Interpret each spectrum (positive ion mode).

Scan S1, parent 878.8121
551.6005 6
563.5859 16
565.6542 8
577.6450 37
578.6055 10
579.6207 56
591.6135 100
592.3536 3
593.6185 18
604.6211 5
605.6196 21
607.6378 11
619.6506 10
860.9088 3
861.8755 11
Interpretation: Best ion formula, uncertain: C55H108NO6+. A better scan would help confirm this. Retention time: 28.7 min.

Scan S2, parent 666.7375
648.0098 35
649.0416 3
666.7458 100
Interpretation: Likely inorganic or metal-containing ion. A better scan would help confirm this. Retention time: 28.8 min.

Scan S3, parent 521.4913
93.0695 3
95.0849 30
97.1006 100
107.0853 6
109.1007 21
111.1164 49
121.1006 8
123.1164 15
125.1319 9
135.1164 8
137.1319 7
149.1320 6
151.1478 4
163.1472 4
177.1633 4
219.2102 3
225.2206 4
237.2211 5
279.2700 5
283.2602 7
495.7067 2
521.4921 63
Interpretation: Formula candidates: C34H65O3+ (score 0.87, explains 93%). Under C34H65O3+: fragments: 237.2211 C16H29O+, 151.1478 C11H19+, 149.1320 C11H17+, 137.1319 C10H17+, 135.1164 C10H15+, 125.1319 C9H17+, 123.1164 C9H15+, 121.1006 C9H13+, 111.1164 C8H15+, 109.1007 C8H13+, 107.0853 C8H11+, 97.1006 C7H13+, 95.0849 C7H11+. Retention time: 28.8 min.

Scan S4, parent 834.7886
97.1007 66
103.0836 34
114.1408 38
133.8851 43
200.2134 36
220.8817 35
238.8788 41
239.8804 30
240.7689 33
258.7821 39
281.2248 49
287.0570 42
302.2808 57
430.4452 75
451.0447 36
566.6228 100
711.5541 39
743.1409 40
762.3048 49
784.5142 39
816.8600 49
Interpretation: Best ion formula, uncertain: C53H104NO5+. Retention time: 28.8 min.

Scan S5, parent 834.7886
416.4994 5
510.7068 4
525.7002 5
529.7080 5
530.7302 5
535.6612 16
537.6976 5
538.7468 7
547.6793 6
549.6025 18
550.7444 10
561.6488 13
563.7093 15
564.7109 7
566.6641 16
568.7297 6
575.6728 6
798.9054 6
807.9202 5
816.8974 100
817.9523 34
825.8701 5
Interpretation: Best ion formula, uncertain: C53H104NO5+. A better scan would help confirm this. Retention time: 28.8 min.

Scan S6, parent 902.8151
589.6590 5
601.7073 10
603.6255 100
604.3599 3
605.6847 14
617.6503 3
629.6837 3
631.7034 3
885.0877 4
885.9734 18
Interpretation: Composition C57H108NO6+; not identified further. Retention time: 28.8 min.

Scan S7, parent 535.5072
95.0851 16 C7H11+
97.1007 39 C7H13+
99.1162 3 C7H15+
109.1008 12 C8H13+
111.1164 24 C8H15+
113.1320 2 C8H17+
121.1007 5 C9H13+
123.1165 9 C9H15+
125.1323 5 C9H17+
135.1163 6 C10H15+
137.1323 5 C10H17+
149.1323 4 C11H17+
151.1480 2 C11H19+
163.1480 4 C12H19+
177.1642 2 C13H21+
219.2110 3 C16H27+
237.2202 5 C16H29O+
251.2364 3 C17H31O+
279.2679 4 C19H35O+
295.2620 2 C19H35O2+
343.1899 8
535.5092 100 C35H67O3+ (precursor)
Interpretation: Best ion formula, uncertain: C35H67O3+. Retention time: 28.8 min.

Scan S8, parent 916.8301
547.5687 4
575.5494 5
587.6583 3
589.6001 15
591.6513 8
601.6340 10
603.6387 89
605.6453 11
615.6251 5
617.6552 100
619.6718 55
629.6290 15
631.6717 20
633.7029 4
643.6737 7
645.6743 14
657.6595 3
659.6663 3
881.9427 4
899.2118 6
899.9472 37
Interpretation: Composition C58H110NO6+; not identified further. Retention time: 28.8 min.

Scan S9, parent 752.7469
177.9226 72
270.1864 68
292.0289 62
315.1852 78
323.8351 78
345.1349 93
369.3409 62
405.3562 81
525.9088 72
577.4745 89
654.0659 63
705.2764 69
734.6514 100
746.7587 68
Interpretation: Best ion formula, uncertain: C48H98NO4+. A better scan would help confirm this. Retention time: 28.8 min.

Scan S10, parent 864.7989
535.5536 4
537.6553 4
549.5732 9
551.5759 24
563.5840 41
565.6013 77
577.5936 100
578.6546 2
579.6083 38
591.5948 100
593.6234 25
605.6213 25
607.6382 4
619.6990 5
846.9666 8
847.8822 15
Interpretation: Best ion formula, uncertain: C54H106NO6+. A better scan would help confirm this. Retention time: 28.8 min.

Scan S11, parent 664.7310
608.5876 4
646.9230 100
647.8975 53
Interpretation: Likely inorganic or metal-containing ion. A better scan would help confirm this. Retention time: 28.9 min.

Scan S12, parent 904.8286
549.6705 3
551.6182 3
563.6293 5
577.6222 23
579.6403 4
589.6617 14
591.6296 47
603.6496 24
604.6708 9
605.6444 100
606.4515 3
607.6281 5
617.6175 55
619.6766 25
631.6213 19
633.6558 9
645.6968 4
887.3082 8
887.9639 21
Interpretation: Best ion formula, uncertain: C57H110NO6+. Retention time: 28.9 min.

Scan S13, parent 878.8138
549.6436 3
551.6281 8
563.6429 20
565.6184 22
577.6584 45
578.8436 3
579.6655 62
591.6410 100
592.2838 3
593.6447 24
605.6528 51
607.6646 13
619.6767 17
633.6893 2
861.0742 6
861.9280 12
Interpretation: Best ion formula, uncertain: C55H108NO6+. Retention time: 28.9 min.

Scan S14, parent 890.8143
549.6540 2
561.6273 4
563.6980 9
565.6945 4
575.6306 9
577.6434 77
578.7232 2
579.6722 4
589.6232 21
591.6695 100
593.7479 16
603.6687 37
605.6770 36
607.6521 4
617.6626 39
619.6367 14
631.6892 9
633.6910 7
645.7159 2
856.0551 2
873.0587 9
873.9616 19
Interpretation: Best ion formula, uncertain: C56H108NO6+. Retention time: 28.9 min.

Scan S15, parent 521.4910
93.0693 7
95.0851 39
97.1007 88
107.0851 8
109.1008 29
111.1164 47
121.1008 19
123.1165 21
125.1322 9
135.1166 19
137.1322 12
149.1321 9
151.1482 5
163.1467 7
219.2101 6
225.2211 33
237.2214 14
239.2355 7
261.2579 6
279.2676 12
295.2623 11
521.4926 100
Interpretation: Formula candidates: C34H65O3+ (score 0.88, explains 97%). Under C34H65O3+: fragments: 295.2623 C19H35O2+, 279.2676 C19H35O+, 261.2579 C19H33+, 239.2355 C16H31O+, 237.2214 C16H29O+, 225.2211 C15H29O+, 219.2101 C16H27+, 151.1482 C11H19+, 149.1321 C11H17+, 137.1322 C10H17+, 135.1166 C10H15+, 125.1322 C9H17+, 123.1165 C9H15+, 121.1008 C9H13+, 111.1164 C8H15+, 109.1008 C8H13+, 107.0851 C8H11+, 97.1007 C7H13+, 95.0851 C7H11+, 93.0693 C7H9+. Retention time: 28.9 min.

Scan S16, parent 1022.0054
90.9349 4
93.0541 18 C3H9O3+
95.0850 36 C7H11+
97.1006 100 C7H13+
109.1008 34 C8H13+
111.1164 77 C8H15+
113.0594 7 C6H9O2+
115.0749 11 C6H11O2+
123.1166 26 C9H15+
125.1321 27 C9H17+
131.0700 10 C6H11O3+
137.1322 12 C10H17+
149.0808 16 C6H13O4+
260.0948 4
347.9155 4
444.3601 4
447.2940 4
475.4879 7 C33H63O+
545.8359 4
741.1383 4
756.2726 4
943.9666 5
Interpretation: Tentatively CC1CCCCCCCCCCCCOCC(CO)OCCCCCCCCCCCCC(C)CCC(C)CCCCCCCCCCCCOCC(CO)OCCCCCCCCCCCCC(C)CC1 (C66H132O6, [M+H]+). Retention time: 29.0 min.
Structure candidates for C66H132O6 [M+H]+, most likely first: CC1CCCCCCCCCCCCOCC(CO)OCCCCCCCCCCCCC(C)CCC(C)CCCCCCCCCCCCOCC(CO)OCCCCCCCCCCCCC(C)CC1, p=0.51; not listed, p=0.49

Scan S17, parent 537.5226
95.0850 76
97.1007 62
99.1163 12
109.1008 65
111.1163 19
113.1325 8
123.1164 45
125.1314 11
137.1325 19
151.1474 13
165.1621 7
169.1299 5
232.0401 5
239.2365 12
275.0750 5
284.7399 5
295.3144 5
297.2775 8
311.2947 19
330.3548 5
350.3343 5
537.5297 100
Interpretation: Formula candidates: C35H69O3+ (score 0.86, explains 76%). If right, neutral C35H68O3, [M+H]+. Under C35H69O3+: fragment formulas: 311.2947 C20H39O2+, 297.2775 C19H37O2+, 239.2365 C16H31O+, 151.1474 C11H19+, 137.1325 C10H17+, 125.1314 C9H17+, 123.1164 C9H15+, 113.1325 C8H17+, 111.1163 C8H15+, 109.1008 C8H13+, 99.1163 C7H15+, 97.1007 C7H13+, 95.0850 C7H11+. Retention time: 29.0 min.

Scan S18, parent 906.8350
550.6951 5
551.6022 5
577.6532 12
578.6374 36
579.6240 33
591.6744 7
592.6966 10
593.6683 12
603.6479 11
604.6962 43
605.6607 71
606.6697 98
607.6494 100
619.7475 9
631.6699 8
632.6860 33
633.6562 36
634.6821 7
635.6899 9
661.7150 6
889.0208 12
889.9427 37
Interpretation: Best ion formula, uncertain: C57H110NO6+. The selected precursor is its M+2 isotope peak. Retention time: 29.0 min.

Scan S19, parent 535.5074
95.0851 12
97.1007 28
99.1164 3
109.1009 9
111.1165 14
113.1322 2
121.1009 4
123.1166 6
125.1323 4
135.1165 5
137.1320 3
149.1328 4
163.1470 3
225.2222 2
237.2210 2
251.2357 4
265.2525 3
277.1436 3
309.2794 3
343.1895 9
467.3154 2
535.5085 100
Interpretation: Formula candidates: C35H67O3+ (score 0.78, explains 83%). Under C35H67O3+: assigned ions: 309.2794 C20H37O2+, 265.2525 C18H33O+, 251.2357 C17H31O+, 237.2210 C16H29O+, 163.1470 C12H19+, 149.1328 C11H17+, 137.1320 C10H17+, 135.1165 C10H15+, 125.1323 C9H17+, 123.1166 C9H15+, 121.1009 C9H13+, 113.1322 C8H17+, 111.1165 C8H15+, 109.1009 C8H13+, 99.1164 C7H15+, 97.1007 C7H13+, 95.0851 C7H11+. Retention time: 29.0 min.

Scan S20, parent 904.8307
549.6337 3
577.6160 23
591.6322 6
603.6588 47
605.6226 100 C41H81O2+
617.6141 4
631.6326 21
633.7229 5 C45H93+
659.7275 3
887.9088 14
Interpretation: Best ion formula, uncertain: C57H110NO6+. Retention time: 29.0 min.

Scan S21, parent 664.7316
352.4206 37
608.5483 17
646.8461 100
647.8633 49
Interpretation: Likely inorganic or metal-containing ion. A better scan would help confirm this. Retention time: 29.0 min.

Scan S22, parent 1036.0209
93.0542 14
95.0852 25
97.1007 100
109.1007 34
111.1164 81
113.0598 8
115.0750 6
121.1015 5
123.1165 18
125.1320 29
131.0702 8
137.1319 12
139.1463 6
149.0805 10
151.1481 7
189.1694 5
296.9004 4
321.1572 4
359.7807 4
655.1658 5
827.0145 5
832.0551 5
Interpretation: By mass alone: 151.1481 C11H19+, 149.0805 C6H13O4+, 137.1319 C10H17+, 131.0702 C6H11O3+, 125.1320 C9H17+, 123.1165 C9H15+, 115.0750 C6H11O2+, 113.0598 C6H9O2+, 111.1164 C8H15+, 109.1007 C8H13+, 97.1007 C7H13+, 95.0852 C7H11+, 93.0542 C3H9O3+. Retention time: 29.1 min.

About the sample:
Source given for the study: soil microbial community
Instrument: LTQ Orbitrap Velos Pro
Study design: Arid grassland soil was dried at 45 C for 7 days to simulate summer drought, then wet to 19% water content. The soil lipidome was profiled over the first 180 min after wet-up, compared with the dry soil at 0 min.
Material: arid grassland soil
Time: 10 min after wet-up
Treatment: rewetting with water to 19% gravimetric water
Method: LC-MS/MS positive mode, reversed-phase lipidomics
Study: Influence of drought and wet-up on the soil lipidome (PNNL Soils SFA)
Keywords: soil lipidomics, drought, wet-up
Repository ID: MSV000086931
